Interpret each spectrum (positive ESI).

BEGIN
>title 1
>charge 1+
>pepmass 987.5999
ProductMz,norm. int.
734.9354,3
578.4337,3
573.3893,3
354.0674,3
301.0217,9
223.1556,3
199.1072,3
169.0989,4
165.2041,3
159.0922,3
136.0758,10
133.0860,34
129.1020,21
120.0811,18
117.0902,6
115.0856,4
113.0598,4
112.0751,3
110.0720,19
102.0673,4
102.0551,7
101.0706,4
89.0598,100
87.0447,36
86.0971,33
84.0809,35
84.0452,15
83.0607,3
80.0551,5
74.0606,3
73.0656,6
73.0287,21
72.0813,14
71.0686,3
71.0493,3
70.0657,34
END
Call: By mass alone: 133.0860 C6H13O3+, 89.0598 C4H9O2+, 87.0447 C4H7O2+, 86.0971 C5H12N+, 84.0809 C5H10N+, 84.0452 C4H6NO+, 73.0287 C3H5O2+, 70.0657 C4H8N+. Often a marker: 133.0860 (polyethylene glycol unit), 89.0598 (polyethylene glycol unit), 86.0971 (leucine or isoleucine immonium); isomers are possible.

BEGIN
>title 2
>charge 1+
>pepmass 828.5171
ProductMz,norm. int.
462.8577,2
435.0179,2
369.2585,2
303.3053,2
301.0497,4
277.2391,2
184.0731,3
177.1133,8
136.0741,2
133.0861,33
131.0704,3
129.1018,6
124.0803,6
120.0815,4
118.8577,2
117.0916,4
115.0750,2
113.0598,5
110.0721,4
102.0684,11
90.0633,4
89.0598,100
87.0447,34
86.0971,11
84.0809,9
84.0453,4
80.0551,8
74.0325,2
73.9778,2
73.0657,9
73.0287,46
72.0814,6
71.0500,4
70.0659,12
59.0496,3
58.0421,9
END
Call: Peaks explained: 133.0861 C6H13O3+, 89.0598 C4H9O2+, 87.0447 C4H7O2+, 73.0287 C3H5O2+. Tentatively OCCOCCOCCOCCOCCOCCOCCOCCOCCOCCOCCOCCOCCOCCOCCOCCOCCOCCO (C36H74O19, [M+NH4]+). (p = 0.64).
Structure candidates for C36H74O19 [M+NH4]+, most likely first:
OCCOCCOCCOCCOCCOCCOCCOCCOCCOCCOCCOCCOCCOCCOCCOCCOCCOCCO 0.64
none of these 0.36

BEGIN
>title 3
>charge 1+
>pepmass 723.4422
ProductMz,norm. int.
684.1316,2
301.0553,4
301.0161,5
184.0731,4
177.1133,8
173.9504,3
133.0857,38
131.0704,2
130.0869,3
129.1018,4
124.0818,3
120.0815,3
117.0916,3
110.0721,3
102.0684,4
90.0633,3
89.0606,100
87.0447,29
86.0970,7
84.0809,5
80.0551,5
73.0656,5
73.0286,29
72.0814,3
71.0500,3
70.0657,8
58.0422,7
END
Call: By mass alone: 87.0447 C4H7O2+, 86.0970 C5H12N+, 84.0809 C5H10N+, 73.0656 C4H9O+, 73.0286 C3H5O2+, 70.0657 C4H8N+.

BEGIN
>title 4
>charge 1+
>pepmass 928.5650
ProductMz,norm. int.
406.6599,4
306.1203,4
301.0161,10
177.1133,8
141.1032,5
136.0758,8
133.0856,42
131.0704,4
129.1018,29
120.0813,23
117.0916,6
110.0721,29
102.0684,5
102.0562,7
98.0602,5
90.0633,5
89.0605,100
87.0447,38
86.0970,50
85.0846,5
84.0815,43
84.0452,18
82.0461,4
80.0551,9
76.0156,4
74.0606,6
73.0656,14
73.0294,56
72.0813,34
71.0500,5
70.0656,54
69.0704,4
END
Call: By mass alone: 89.0605 C4H9O2+, 87.0447 C4H7O2+, 86.0970 C5H12N+, 84.0815 C5H10N+, 84.0452 C4H6NO+, 73.0656 C4H9O+, 72.0813 C4H10N+, 70.0656 C4H8N+. Often a marker: 89.0605 (polyethylene glycol unit), 86.0970 (leucine or isoleucine immonium), 84.0815 (lysine or pipecolate immonium); isomers are possible.

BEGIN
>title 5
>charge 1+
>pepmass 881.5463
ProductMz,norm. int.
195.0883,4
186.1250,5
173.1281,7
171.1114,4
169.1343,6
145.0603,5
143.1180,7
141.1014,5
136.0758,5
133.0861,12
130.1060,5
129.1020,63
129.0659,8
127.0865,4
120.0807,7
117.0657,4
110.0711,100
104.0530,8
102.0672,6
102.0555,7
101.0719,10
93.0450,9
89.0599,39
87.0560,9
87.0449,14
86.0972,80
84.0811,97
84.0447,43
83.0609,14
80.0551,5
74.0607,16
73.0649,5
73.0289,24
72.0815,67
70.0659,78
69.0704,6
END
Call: By mass alone: 110.0711 C5H8N3+, 89.0599 C4H9O2+, 86.0972 C5H12N+, 84.0811 C5H10N+, 84.0447 C4H6NO+, 73.0289 C3H5O2+, 72.0815 C4H10N+, 70.0659 C4H8N+. Often a marker: 110.0711 (histidine immonium), 89.0599 (polyethylene glycol unit), 86.0972 (leucine or isoleucine immonium); isomers are possible.

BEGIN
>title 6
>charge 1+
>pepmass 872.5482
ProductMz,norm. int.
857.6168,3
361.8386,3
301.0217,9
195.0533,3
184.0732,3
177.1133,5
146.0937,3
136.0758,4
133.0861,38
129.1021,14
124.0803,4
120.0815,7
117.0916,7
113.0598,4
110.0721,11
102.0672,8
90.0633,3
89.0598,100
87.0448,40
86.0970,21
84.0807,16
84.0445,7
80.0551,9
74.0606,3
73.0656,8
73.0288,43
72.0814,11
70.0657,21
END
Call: By mass alone: 133.0861 C6H13O3+, 89.0598 C4H9O2+, 87.0448 C4H7O2+, 86.0970 C5H12N+, 84.0807 C5H10N+, 73.0288 C3H5O2+, 72.0814 C4H10N+, 70.0657 C4H8N+. Often a marker: 133.0861 (polyethylene glycol unit), 89.0598 (polyethylene glycol unit), 84.0807 (lysine or pipecolate immonium); isomers are possible.

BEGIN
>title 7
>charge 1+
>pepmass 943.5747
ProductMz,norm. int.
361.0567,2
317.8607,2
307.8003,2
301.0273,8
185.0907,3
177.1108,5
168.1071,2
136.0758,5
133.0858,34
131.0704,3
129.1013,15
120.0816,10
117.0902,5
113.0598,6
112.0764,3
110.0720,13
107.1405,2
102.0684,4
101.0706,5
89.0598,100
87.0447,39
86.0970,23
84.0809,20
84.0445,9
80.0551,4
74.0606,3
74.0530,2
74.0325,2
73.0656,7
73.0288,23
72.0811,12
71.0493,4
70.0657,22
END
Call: By mass alone: 89.0598 C4H9O2+, 87.0447 C4H7O2+, 86.0970 C5H12N+, 84.0809 C5H10N+, 84.0445 C4H6NO+, 73.0288 C3H5O2+, 72.0811 C4H10N+, 70.0657 C4H8N+. Often a marker: 89.0598 (polyethylene glycol unit), 86.0970 (leucine or isoleucine immonium), 84.0809 (lysine or pipecolate immonium); isomers are possible.

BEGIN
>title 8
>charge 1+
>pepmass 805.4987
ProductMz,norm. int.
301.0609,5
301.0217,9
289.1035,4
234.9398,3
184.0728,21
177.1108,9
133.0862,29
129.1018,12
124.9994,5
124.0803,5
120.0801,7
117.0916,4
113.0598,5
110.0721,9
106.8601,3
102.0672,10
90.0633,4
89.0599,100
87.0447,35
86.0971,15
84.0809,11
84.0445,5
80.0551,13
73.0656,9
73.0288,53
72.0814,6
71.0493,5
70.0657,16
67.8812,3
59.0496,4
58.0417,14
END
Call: By mass alone: 133.0862 C6H13O3+, 89.0599 C4H9O2+, 87.0447 C4H7O2+, 86.0971 C5H12N+, 84.0809 C5H10N+, 73.0656 C4H9O+, 73.0288 C3H5O2+, 70.0657 C4H8N+. Often a marker: 133.0862 (polyethylene glycol unit), 89.0599 (polyethylene glycol unit), 70.0657 (proline immonium); isomers are possible.

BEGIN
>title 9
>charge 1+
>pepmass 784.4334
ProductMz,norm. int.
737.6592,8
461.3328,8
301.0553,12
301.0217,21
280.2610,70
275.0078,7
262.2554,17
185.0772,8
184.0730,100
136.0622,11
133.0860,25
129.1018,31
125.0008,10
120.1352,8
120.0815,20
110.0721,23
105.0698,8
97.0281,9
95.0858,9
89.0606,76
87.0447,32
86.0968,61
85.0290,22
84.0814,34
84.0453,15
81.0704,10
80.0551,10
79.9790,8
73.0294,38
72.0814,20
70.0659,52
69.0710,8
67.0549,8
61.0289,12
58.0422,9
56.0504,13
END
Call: By mass alone: 133.0860 C6H13O3+, 89.0606 C4H9O2+, 87.0447 C4H7O2+, 86.0968 C5H12N+, 85.0290 C4H5O2+, 84.0814 C5H10N+, 72.0814 C4H10N+, 70.0659 C4H8N+. Often a marker: 133.0860 (polyethylene glycol unit), 89.0606 (polyethylene glycol unit), 84.0814 (lysine or pipecolate immonium); isomers are possible.

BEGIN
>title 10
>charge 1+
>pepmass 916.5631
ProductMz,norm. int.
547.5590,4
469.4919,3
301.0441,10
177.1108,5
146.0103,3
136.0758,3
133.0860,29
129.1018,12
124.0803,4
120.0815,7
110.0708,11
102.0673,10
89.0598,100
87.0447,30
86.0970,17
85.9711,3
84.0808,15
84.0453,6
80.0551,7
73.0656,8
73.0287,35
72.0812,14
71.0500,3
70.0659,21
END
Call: By mass alone: 133.0860 C6H13O3+, 89.0598 C4H9O2+, 87.0447 C4H7O2+, 86.0970 C5H12N+, 84.0808 C5H10N+, 73.0287 C3H5O2+, 72.0812 C4H10N+, 70.0659 C4H8N+. Often a marker: 133.0860 (polyethylene glycol unit), 89.0598 (polyethylene glycol unit), 86.0970 (leucine or isoleucine immonium); isomers are possible.

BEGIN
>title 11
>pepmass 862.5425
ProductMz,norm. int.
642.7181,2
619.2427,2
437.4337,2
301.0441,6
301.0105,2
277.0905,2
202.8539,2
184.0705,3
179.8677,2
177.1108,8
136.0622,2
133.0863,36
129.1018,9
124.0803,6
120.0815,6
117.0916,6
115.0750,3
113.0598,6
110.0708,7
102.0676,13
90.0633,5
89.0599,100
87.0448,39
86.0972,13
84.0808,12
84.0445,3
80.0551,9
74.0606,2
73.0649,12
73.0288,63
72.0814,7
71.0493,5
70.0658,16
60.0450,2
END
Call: By mass alone: 133.0863 C6H13O3+, 89.0599 C4H9O2+, 87.0448 C4H7O2+, 86.0972 C5H12N+, 84.0808 C5H10N+, 73.0649 C4H9O+, 73.0288 C3H5O2+, 70.0658 C4H8N+. Often a marker: 133.0863 (polyethylene glycol unit), 89.0599 (polyethylene glycol unit), 70.0658 (proline immonium); isomers are possible.

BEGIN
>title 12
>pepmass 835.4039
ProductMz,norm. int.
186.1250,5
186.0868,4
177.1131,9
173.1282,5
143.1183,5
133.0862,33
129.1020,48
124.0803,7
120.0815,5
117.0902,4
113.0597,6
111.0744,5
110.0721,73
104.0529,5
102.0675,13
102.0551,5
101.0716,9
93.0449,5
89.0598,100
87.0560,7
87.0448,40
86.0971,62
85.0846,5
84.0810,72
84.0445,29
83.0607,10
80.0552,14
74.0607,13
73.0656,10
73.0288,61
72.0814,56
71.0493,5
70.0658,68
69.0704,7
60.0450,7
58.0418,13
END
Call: By mass alone: 133.0862 C6H13O3+, 89.0598 C4H9O2+, 87.0448 C4H7O2+, 86.0971 C5H12N+, 84.0810 C5H10N+, 73.0288 C3H5O2+, 72.0814 C4H10N+, 70.0658 C4H8N+. Often a marker: 133.0862 (polyethylene glycol unit), 89.0598 (polyethylene glycol unit), 86.0971 (leucine or isoleucine immonium); isomers are possible.

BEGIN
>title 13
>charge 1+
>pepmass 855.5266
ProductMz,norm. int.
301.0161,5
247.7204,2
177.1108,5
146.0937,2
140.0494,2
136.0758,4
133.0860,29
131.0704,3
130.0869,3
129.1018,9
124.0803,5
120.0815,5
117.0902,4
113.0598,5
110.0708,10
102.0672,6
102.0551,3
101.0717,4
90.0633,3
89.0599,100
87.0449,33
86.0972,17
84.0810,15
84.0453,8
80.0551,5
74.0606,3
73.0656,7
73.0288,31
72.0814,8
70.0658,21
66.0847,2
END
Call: By mass alone: 133.0860 C6H13O3+, 110.0708 C5H8N3+, 89.0599 C4H9O2+, 87.0449 C4H7O2+, 86.0972 C5H12N+, 84.0810 C5H10N+, 73.0288 C3H5O2+, 70.0658 C4H8N+. Often a marker: 133.0860 (polyethylene glycol unit), 89.0599 (polyethylene glycol unit), 86.0972 (leucine or isoleucine immonium); isomers are possible.

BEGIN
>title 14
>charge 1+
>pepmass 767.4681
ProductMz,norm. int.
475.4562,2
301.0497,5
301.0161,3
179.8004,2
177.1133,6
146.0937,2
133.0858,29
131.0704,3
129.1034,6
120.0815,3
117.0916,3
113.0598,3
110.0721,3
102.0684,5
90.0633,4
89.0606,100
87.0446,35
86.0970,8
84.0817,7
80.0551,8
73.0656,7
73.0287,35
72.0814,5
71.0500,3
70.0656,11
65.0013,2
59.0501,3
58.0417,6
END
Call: By mass alone: 87.0446 C4H7O2+, 86.0970 C5H12N+, 73.0656 C4H9O+, 73.0287 C3H5O2+, 72.0814 C4H10N+, 70.0656 C4H8N+.

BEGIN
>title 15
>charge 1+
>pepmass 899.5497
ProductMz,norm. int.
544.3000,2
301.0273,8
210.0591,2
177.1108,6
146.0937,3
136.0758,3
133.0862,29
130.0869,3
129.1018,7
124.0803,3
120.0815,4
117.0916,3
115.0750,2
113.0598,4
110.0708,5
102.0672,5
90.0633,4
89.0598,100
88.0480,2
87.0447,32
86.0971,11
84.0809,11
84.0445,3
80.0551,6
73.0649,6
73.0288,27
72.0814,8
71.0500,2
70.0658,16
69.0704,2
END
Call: By mass alone: 133.0862 C6H13O3+, 89.0598 C4H9O2+, 87.0447 C4H7O2+, 86.0971 C5H12N+, 84.0809 C5H10N+, 73.0288 C3H5O2+, 72.0814 C4H10N+, 70.0658 C4H8N+. Often a marker: 133.0862 (polyethylene glycol unit), 89.0598 (polyethylene glycol unit), 70.0658 (proline immonium); isomers are possible.

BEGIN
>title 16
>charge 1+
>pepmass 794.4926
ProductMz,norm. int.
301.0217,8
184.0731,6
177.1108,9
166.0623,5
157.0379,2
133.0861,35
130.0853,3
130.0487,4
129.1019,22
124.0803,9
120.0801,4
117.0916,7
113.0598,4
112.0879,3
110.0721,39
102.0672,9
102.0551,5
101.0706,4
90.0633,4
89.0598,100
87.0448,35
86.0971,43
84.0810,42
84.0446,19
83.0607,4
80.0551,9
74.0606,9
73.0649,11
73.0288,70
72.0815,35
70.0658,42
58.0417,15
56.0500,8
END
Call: By mass alone: 133.0861 C6H13O3+, 89.0598 C4H9O2+, 87.0448 C4H7O2+, 86.0971 C5H12N+, 84.0810 C5H10N+, 73.0288 C3H5O2+, 72.0815 C4H10N+, 70.0658 C4H8N+. Often a marker: 133.0861 (polyethylene glycol unit), 89.0598 (polyethylene glycol unit), 84.0810 (lysine or pipecolate immonium); isomers are possible.

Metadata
Organism listed for the study: Rattus norvegicus
MS platform: Thermo Q Exactive HF-X Orbitrap
Run details: method: positive ion mode, reversed phase HSS T3; material: Rat H9C2 cell line; chromatography: Reversed phase; ACQUITY UPLC HSS T3 (100 x 2.1mm,1.8um)
Title: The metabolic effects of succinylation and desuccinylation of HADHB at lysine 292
